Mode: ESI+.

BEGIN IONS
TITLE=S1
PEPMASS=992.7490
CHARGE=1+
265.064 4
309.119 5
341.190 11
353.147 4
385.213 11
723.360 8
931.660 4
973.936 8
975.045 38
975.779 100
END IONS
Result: Ion formula probably C50H106NO17+. A better scan would help confirm this. Much of the strong signal is not assigned to this ion. Eluted at 676 s.

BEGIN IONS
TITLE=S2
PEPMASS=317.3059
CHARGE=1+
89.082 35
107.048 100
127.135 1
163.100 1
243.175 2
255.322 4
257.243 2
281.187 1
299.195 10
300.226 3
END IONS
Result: Ion formula probably C19H41O3+. A better scan would help confirm this. Eluted at 679 s.

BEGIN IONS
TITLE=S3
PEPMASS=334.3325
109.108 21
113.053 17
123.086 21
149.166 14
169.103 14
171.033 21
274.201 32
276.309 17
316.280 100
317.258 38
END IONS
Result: Ion formula probably C19H44NO3+. Another ion of the same compound would help confirm this. Much of the strong signal is not assigned to this ion. Eluted at 681 s.

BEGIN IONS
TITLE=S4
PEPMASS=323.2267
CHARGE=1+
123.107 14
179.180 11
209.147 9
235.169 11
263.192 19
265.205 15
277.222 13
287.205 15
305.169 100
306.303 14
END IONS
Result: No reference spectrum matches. No confident formula. Mass differences fit 2 H2O to 287.205, CH2O2 to 277.222. Eluted at 684 s.

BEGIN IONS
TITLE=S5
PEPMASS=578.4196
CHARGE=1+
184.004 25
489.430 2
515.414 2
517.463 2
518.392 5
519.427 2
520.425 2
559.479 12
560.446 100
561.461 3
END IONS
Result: Composition C30H61NO7P+; not identified further. A better scan would help confirm this. Much of the strong signal is not assigned to this ion. Eluted at 687 s.

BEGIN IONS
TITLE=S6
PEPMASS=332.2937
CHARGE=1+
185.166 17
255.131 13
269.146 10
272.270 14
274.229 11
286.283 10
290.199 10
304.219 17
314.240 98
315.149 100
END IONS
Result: Ion formula probably C20H39NNaO+. Another ion of the same compound would help confirm this. Much of the strong signal is not assigned to this ion. Eluted at 691 s.

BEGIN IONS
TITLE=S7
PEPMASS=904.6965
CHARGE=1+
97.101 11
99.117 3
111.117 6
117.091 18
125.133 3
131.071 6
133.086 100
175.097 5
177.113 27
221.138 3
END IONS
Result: Tentatively CCCCCCCCCCCCCCCCCCOCCOCCOCCOCCOCCOCCOCCOCCOCCOCCOCCOCCOCCOCCO or a related isomer (C46H94O15, [M+NH4]+). Estimated probability 0.60. Eluted at 693 s.
Chance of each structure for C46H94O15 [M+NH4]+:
CCCCCCCCCCCCCCCCCCOCCOCCOCCOCCOCCOCCOCCOCCOCCOCCOCCOCCOCCOCCO: 0.60
something else: 0.40
Assigned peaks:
97.101 = C7H13+
111.117 = C8H15+
117.091 = C6H13O2+
131.071 = C6H11O3+
133.086 = C6H13O3+
175.097 = C8H15O4+
177.113 = C8H17O4+

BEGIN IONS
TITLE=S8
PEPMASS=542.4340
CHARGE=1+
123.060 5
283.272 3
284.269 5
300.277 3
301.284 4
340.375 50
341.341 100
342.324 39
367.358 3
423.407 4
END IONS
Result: Composition C31H58NO6+; not identified further. Likely class: Fatty Acyls. What was isolated is the M+2 isotope of that ion. Estimated probability 0.90. Eluted at 694 s.

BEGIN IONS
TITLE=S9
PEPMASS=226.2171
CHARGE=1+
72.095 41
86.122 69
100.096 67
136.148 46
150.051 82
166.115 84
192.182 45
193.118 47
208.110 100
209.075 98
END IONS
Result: Ion formula probably C14H28NO+. Much of the strong signal is not assigned to this ion. Eluted at 700 s.

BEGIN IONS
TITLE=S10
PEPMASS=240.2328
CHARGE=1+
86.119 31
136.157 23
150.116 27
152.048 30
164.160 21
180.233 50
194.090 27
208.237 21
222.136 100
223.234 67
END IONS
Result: Ion formula probably C15H30NO+. Much of the strong signal is not assigned to this ion. Eluted at 700 s.

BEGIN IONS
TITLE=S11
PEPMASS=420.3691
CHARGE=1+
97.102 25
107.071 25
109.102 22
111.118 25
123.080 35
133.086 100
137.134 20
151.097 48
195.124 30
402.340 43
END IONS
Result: Ion formula probably C23H50NO5+. A better scan would help confirm this. Estimated probability 0.78. Eluted at 702 s.
Assigned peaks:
97.102 = C7H13+
107.071 = C4H11O3+
109.102 = C8H13+
111.118 = C8H15+
123.080 = C8H11O+
137.134 = C10H17+
151.097 = C6H15O4+
195.124 = C8H19O5+

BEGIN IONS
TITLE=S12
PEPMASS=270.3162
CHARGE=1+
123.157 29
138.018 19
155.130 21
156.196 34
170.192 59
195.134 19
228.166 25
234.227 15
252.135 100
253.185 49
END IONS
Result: Composition C18H40N+; not identified further. Much of the strong signal is not assigned to this ion. Eluted at 707 s.

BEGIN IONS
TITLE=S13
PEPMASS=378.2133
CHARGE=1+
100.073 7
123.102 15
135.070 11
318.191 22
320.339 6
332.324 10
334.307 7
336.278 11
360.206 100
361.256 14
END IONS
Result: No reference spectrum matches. No confident formula. Mass differences fit C2H4O2 to 318.191. Eluted at 709 s.

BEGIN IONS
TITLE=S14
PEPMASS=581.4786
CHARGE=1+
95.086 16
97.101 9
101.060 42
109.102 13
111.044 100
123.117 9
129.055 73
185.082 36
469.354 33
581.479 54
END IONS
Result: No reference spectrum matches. Candidate ion formulas, none certain: C35H65O6+, score 0.70. Under C35H65O6+: peaks explained: 469.354 C27H49O6+, 185.082 C9H13O4+, 129.055 C6H9O3+, 123.117 C9H15+, 111.044 C6H7O2+, 109.102 C8H13+, 101.060 C5H9O2+, 97.101 C7H13+, 95.086 C7H11+. Eluted at 724 s.

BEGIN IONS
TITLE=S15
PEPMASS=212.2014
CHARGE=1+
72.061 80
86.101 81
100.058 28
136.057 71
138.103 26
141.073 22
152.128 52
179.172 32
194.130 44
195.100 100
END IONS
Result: Ion formula probably C13H26NO+. Much of the strong signal is not assigned to this ion. Eluted at 729 s.

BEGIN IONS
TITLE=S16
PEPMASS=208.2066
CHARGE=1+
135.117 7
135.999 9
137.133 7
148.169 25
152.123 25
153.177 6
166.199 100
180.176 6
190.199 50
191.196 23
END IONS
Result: Ion formula probably C14H26N+. Much of the strong signal is not assigned to this ion. Eluted at 731 s.

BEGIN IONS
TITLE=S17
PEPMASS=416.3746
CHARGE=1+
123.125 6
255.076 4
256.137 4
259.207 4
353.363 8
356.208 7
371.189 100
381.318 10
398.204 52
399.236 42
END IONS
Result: Ion formula probably C24H50NO4+. A better scan would help confirm this. Much of the strong signal is not assigned to this ion. Eluted at 742 s.

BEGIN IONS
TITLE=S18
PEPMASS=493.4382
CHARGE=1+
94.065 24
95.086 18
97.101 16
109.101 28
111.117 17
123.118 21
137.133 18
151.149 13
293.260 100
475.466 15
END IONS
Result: Ion formula probably C30H57N2O3+. A better scan would help confirm this. Estimated probability 0.52. Eluted at 746 s.
Assigned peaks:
94.065 = C6H8N+
95.086 = C7H11+
97.101 = C7H13+
109.101 = C8H13+
111.117 = C8H15+
123.118 = C9H15+
137.133 = C10H17+
151.149 = C11H19+
293.260 = C18H33N2O+

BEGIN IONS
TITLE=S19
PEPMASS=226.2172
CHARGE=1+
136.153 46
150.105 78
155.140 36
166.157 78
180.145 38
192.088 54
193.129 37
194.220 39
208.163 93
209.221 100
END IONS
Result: Ion formula probably C14H28NO+. A better scan would help confirm this. Much of the strong signal is not assigned to this ion. Eluted at 756 s.

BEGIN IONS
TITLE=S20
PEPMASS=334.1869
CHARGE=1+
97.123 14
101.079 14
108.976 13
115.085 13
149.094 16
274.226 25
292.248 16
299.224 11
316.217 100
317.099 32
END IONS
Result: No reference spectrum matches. No confident formula. Eluted at 757 s.

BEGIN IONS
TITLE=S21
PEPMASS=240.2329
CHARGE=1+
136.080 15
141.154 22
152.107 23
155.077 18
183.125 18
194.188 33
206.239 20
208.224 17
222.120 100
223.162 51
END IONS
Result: Ion formula probably C15H30NO+. Much of the strong signal is not assigned to this ion. Eluted at 757 s.

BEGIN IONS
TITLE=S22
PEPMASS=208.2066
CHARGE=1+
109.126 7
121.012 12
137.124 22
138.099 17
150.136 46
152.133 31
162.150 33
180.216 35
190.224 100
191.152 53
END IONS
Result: Ion formula probably C14H26N+. Much of the strong signal is not assigned to this ion. Eluted at 767 s.

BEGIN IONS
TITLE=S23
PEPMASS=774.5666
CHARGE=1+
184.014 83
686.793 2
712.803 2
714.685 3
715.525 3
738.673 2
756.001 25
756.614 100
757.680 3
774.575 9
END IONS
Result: Ion formula probably C42H81NO9P+. Much of the strong signal is not assigned to this ion. Eluted at 801 s.

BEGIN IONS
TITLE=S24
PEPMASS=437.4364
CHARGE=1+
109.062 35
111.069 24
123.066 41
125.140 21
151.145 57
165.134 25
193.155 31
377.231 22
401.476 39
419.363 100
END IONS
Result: Composition C29H57O2+; not identified further. A better scan would help confirm this. Much of the strong signal is not assigned to this ion. Eluted at 806 s.

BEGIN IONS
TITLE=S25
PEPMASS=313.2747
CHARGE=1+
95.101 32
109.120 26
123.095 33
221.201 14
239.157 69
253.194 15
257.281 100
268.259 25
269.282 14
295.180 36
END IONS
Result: Ion formula probably C19H37O3+. A better scan would help confirm this. Eluted at 817 s.

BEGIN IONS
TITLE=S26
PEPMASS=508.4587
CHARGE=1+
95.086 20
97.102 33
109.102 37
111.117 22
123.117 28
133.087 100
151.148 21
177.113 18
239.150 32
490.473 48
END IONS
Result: C28H62NO6+; most likely C28H58O6 as [M+NH4]+. No structure assigned. Likely class: Organooxygen compounds. A better scan would help confirm this. Estimated probability 0.91. Eluted at 824 s.
Chance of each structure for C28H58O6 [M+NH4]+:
2-[2-[2-[2-(2-octadecoxyethoxy)ethoxy]ethoxy]ethoxy]ethanol, CCCCCCCCCCCCCCCCCCOCCOCCOCCOCCOCCO: 0.45
CCCCCCCCCCCCCCCCCCC(O)COCCOCCOCCOCCO: 0.03
something else: 0.52
Assigned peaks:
95.086 = C7H11+
97.102 = C7H13+
109.102 = C8H13+
111.117 = C8H15+
123.117 = C9H15+
151.148 = C11H19+
239.150 = C10H23O6+

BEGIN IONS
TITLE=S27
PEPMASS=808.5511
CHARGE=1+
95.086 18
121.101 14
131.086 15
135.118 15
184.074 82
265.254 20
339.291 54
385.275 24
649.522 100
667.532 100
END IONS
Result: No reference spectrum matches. No confident formula. Mass differences fit C2H8NO4P to 667.532. Fragments with one fitting formula: 135.118 C10H15+, 131.086 C10H11+, 121.101 C9H13+, 95.086 C7H11+. Eluted at 826 s.

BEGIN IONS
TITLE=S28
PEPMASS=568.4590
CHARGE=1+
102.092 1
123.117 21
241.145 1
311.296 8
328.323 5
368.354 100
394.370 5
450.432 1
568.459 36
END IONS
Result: C33H62NO6+; most likely C33H61NO6 as [M+H]+. No structure assigned. Estimated probability 0.82. Eluted at 828 s.
Chance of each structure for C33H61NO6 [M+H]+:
CCCCCCCCCCCCCCCCCC(=O)OCCN1C(C)(C)CC(OC(=O)CCC(=O)O)CC1(C)C (in silico): 0.21
something else: 0.79
Assigned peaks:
123.117 = C9H15+
311.296 = C20H39O2+
328.323 = C20H42NO2+
368.354 = C23H46NO2+
394.370 = C25H48NO2+
568.459 = C33H62NO6+ precursor

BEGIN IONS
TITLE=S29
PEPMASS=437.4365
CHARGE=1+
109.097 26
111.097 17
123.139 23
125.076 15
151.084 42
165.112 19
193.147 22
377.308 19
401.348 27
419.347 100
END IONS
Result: Composition C29H57O2+; not identified further. A better scan would help confirm this. Much of the strong signal is not assigned to this ion. Eluted at 833 s.

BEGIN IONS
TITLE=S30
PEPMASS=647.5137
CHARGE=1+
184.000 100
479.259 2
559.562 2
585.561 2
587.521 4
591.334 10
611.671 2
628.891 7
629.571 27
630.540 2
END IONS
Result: Ion formula probably C35H72N2O6P+. A better scan would help confirm this. Eluted at 838 s.

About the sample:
Source: Homo sapiens
Mass spectrometer: LTQ Orbitrap Velos
Treatment: mock infection
Material: cells
Time: 24 h
Strain: HEK293T-ACE2
Dataset: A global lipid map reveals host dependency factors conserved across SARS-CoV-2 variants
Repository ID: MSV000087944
